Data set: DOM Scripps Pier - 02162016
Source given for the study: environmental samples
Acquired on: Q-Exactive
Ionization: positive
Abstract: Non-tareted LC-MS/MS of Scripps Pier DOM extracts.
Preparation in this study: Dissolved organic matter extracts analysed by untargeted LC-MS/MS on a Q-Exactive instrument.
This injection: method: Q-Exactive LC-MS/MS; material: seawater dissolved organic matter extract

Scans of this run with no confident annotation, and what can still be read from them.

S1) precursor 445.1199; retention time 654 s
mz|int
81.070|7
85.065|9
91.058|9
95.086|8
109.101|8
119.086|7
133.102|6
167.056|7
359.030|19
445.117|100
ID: Fragments with one fitting formula: 133.102 C10H13+, 119.086 C9H11+, 109.101 C8H13+, 95.086 C7H11+, 85.065 C5H9O+, 81.070 C6H9+. No formula scored well. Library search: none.

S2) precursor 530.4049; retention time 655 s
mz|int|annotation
81.070|18|C6H9+
87.044|30|C4H7O2+
117.055|83|C5H9O3+
121.065|18|C8H9O+
133.086|25|
181.122|29|C11H17O2+
233.191|19|C16H25O+
249.150|19|
277.216|18|C18H29O2+
313.273|100|C19H37O3+
ID: C29H56NO7+; most likely C29H52O7 as [M+NH4]+. No structure assigned.

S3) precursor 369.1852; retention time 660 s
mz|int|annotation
81.070|9|C6H9+
95.086|9|C7H11+
109.101|15|C8H13+
121.101|8|C9H13+
217.065|7|C16H9O+
235.076|69|C16H11O2+
291.138|31|C20H19O2+ (C6H6 lost)
319.263|14|
324.327|10|
369.184|100|precursor
ID: C26H25O2+; most likely C26H24O2 as [M+H]+. No structure assigned.
